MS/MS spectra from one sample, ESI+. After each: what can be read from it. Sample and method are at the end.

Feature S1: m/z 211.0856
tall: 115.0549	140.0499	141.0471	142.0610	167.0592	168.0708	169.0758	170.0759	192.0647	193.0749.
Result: Likely formula C13H10N2O ([M+H]+, ion C13H11N2O+). Confidence 0.86. Observed at 1.9 min.
Fragment ions: 193.0749 C13H9N2+ (loss of H2O); 169.0758 C11H9N2+ (loss of C2H2O); 167.0592 C11H7N2+ (loss of C2H4O); 140.0499 C10H6N+ (loss of C3H5NO); 115.0549 C9H7+ (loss of C4H4N2O)

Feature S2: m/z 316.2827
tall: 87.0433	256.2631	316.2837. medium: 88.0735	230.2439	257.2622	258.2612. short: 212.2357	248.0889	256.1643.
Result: Composition C18H38NO3+; not identified further. This scan alone may not settle the call. Confidence 0.95. Observed at 2.1 min.
Fragment ions: 316.2837 C18H38NO3+ precursor; 256.2631 C16H34NO+ (loss of C2H4O2); 87.0433 C4H7O2+

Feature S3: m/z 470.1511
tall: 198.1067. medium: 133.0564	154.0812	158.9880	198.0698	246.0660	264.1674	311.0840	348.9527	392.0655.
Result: Likely formula C21H25N3O8 ([M+Na]+, ion C21H25N3NaO8+). Another ion of the same compound would help confirm this. Confidence 0.86. Observed at 1.3 min.
Fragment ions: 246.0660 C15H8N3O+; 198.1067 C5H16N3O5+; 198.0698 C4H12N3O6+; 154.0812 C3H12N3O4+

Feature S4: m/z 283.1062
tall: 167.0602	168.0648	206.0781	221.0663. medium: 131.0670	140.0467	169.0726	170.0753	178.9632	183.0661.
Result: Tentative composition C16H15N2O3+. Confidence 0.57. Observed at 1.6 min.
Fragment ions: 168.0648 C8H10NO3+; 167.0602 C11H7N2+

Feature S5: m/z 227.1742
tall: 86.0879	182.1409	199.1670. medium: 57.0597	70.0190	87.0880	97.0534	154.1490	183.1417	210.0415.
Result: Tentative composition C12H23N2O2+. This scan alone may not settle the call. Observed at 1.4 min.

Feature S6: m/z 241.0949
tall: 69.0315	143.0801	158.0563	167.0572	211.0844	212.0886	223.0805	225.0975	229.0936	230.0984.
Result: Tentative composition C14H13N2O2+. This scan alone may not settle the call. Some main peaks are unassigned, so the spectrum may be mixed. Observed at 1.6 min.

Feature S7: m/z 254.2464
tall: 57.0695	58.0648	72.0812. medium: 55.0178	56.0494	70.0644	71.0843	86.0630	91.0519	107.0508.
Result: Likely formula C16H31NO ([M+H]+, ion C16H32NO+). Confidence 0.81. Observed at 2.0 min.
Fragment ions: 72.0812 C4H10N+; 71.0843 C5H11+; 70.0644 C4H8N+; 58.0648 C3H8N+; 57.0695 C4H9+; 56.0494 C3H6N+; 55.0178 C3H3O+

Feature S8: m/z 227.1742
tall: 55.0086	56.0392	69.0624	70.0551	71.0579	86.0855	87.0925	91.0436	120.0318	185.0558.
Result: Tentative composition C12H23N2O2+. This scan alone may not settle the call. Some main peaks are unassigned, so the spectrum may be mixed. Observed at 1.4 min.

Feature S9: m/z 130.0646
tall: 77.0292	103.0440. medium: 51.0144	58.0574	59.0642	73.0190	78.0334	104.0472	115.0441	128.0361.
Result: Composition C9H8N+; not identified further. This scan alone may not settle the call. Observed at 1.3 min.

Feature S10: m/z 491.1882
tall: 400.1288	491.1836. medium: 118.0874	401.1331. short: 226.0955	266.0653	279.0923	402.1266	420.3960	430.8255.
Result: Precursor loses C3H9NO2 to 400.1288. Small ions: 118.0874 C5H12NO2+. Formula: undetermined. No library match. Observed at 1.5 min.

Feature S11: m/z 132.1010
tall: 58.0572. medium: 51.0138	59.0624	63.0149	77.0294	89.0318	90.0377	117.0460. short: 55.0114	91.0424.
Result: Tentative composition C6H14NO2+. This scan alone may not settle the call. Some main peaks are unassigned, so the spectrum may be mixed. Observed at 1.4 min.

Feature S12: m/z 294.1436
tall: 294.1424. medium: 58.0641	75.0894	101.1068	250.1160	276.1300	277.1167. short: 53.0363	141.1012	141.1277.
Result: Tentative composition C14H20N3O4+. Confidence 0.59. Observed at 1.7 min.
Fragment ions: 294.1424 C14H20N3O4+ precursor; 277.1167 C14H17N2O4+ (loss of NH3); 250.1160 C12H16N3O3+ (loss of C2H4O); 141.1277 C9H17O+; 141.1012 C7H13N2O+; 101.1068 C5H13N2+; 58.0641 C3H8N+

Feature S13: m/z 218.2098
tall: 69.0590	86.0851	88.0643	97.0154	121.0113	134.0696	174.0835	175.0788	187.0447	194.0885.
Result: Composition C12H28NO2+; not identified further. This scan alone may not settle the call. Some main peaks are unassigned, so the spectrum may be mixed. Observed at 1.4 min.

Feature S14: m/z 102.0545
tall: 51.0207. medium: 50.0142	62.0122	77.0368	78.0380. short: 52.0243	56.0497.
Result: Composition C4H8NO2+; not identified further. This scan alone may not settle the call. Some main peaks are unassigned, so the spectrum may be mixed. Observed at 1.8 min.

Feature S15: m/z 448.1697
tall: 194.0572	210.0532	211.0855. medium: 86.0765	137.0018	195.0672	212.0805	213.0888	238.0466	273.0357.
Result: Likely formula C21H25N3O8 ([M+H]+, ion C21H26N3O8+). This scan alone may not settle the call. Confidence 0.91. Observed at 1.3 min.
Fragment ions: 212.0805 C12H10N3O+; 211.0855 C13H11N2O+; 210.0532 C13H8NO2+
Chance of each structure for C21H25N3O8 [M+H]+: Serratiochelin B, CC(O)C(NC(=O)c1cccc(O)c1O)C(=O)NCCCNC(=O)c1cccc(O)c1O (0.35); Serratiochelin C, CC(OC(=O)c1cccc(O)c1O)C(N)C(=O)NCCCNC(=O)c1cccc(O)c1O (0.24); not listed (0.41)

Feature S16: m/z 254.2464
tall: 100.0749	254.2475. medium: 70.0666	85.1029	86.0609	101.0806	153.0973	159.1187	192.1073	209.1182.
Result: Likely formula C16H31NO ([M+H]+, ion C16H32NO+). Observed at 2.0 min.

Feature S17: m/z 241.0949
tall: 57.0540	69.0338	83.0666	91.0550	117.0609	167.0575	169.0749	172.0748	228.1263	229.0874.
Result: Tentative composition C14H13N2O2+. This scan alone may not settle the call. Some main peaks are unassigned, so the spectrum may be mixed. Observed at 1.6 min.

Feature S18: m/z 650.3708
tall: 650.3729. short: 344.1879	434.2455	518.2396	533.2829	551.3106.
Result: Likely formula C30H53N5O9 ([M+Na]+, ion C30H53N5NaO9+). This scan alone may not settle the call. Confidence 0.91. Observed at 2.1 min.
Fragment ions: 650.3729 C30H53N5NaO9+ precursor; 551.3106 C27H43N4O8+ (loss of C3H10NNaO); 518.2396 C25H37NNaO9+

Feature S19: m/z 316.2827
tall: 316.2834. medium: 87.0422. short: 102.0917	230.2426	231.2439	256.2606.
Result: Likely formula C18H37NO3 ([M+H]+, ion C18H38NO3+). Confidence 0.80. Observed at 2.1 min.
Fragment ions: 316.2834 C18H38NO3+ precursor; 256.2606 C16H34NO+ (loss of C2H4O2); 102.0917 C5H12NO+; 87.0422 C4H7O2+

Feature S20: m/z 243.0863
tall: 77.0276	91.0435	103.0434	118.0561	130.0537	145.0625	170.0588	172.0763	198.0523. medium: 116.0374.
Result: Composition C12H11N4O2+; not identified further. This scan alone may not settle the call. Confidence 0.93. Observed at 1.3 min.
Fragment ions: 172.0763 C11H10NO+ (loss of CHN3O); 170.0588 C11H8NO+ (loss of CH3N3O)

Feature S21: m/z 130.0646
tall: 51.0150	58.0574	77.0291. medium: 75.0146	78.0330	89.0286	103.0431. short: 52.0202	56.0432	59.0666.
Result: Composition C9H8N+; not identified further. This scan alone may not settle the call. Some main peaks are unassigned, so the spectrum may be mixed. Observed at 1.4 min.

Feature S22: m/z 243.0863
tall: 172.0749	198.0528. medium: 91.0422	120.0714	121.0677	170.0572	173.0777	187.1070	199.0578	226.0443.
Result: [M+H]+ of C12H10N4O2; best candidate, uncertain: lumichrome, Cc1cc2nc3[nH]c(=O)[nH]c(=O)c3nc2cc1C. This scan alone may not settle the call. Confidence 0.54. Observed at 1.3 min.
Fragment ions: 172.0749 C11H10NO+ (loss of CHN3O)
Chance of each structure for C12H10N4O2 [M+H]+: lumichrome, Cc1cc2nc3[nH]c(=O)[nH]c(=O)c3nc2cc1C (0.54); not listed (0.46)

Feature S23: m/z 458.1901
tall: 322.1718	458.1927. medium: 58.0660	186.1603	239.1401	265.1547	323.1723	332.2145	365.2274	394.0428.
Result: Tentative composition C23H28N3O7+. Observed at 1.8 min.

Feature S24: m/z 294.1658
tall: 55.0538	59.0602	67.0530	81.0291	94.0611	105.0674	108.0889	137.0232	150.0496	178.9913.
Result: Small ions: 59.0602 C2H7N2+, 55.0538 C4H7+. Formula: undetermined. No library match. Observed at 1.8 min.

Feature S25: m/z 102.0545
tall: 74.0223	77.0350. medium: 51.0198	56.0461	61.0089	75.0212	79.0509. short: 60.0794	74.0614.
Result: Composition C4H8NO2+; not identified further. This scan alone may not settle the call. Some main peaks are unassigned, so the spectrum may be mixed. Observed at 1.8 min.

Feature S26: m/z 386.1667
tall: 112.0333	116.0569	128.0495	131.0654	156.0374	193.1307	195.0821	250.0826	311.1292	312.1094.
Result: Small ions: 128.0495 C9H6N+. Formula: undetermined. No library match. Observed at 1.5 min.

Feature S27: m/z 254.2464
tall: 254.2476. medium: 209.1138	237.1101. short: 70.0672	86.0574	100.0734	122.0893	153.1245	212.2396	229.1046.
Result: Composition C16H32NO+; not identified further. This scan alone may not settle the call. Observed at 2.0 min.

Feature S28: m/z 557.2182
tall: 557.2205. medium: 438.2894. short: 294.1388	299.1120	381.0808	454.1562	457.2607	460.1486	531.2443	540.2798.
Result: Composition C24H38NaO13+; not identified further. This scan alone may not settle the call. Observed at 1.8 min.

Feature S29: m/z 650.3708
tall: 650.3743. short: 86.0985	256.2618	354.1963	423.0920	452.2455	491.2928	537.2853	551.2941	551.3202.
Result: Tentative composition C30H53N5NaO9+. Confidence 0.51. Observed at 2.1 min.
Fragment ions: 650.3743 C30H53N5NaO9+ precursor; 256.2618 C16H34NO+
Chance of each structure for C30H53N5O9 [M+Na]+: CCC(CC)NC(=O)NC(C(=O)NC(CC(=O)C(C)(C)C)C(=O)NC(CC(=O)O)C(=O)NC(CC(C)C)C(=O)O)C(C)(C)C (0.44); not listed (0.56)

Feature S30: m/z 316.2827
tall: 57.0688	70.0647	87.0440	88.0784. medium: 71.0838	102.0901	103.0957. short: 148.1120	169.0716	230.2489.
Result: Likely formula C18H37NO3 ([M+H]+, ion C18H38NO3+). This scan alone may not settle the call. Confidence 0.75. Observed at 2.1 min.
Fragment ions: 230.2489 C14H32NO+ (loss of C4H6O2); 148.1120 C10H14N+; 102.0901 C5H12NO+; 87.0440 C4H7O2+; 71.0838 C5H11+; 70.0647 C4H8N+; 57.0688 C4H9+
Chance of each structure for C18H34O3 [M+NH4]+: FA 18:1+1O, CCCCCCCCC1OC1CCCCCCCC(=O)O (0.18); not listed (0.82)

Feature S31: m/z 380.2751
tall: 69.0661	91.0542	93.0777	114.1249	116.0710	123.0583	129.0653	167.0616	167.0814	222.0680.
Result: Small ions: 116.0710 C5H10NO2+, 91.0542 C7H7+. Often a marker: 91.0542 (benzyl or tropylium); isomers are possible. Formula: undetermined. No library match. Observed at 1.9 min.

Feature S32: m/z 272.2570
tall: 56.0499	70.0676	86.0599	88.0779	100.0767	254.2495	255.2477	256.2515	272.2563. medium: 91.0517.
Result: Likely formula C16H33NO2 ([M+H]+, ion C16H34NO2+). Observed at 2.0 min.

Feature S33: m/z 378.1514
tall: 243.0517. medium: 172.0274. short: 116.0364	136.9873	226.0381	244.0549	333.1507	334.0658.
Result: Formula: undetermined. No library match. Observed at 1.5 min.

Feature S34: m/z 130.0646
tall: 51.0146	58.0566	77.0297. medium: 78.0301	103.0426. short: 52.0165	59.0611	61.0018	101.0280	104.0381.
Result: Composition C9H8N+; not identified further. This scan alone may not settle the call. Some main peaks are unassigned, so the spectrum may be mixed. Observed at 1.3 min.

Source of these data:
Species: Antarctic bacteria
Mass spectrometer: Agilent QTOF
Medium: IMA
Treatment: untreated control
Data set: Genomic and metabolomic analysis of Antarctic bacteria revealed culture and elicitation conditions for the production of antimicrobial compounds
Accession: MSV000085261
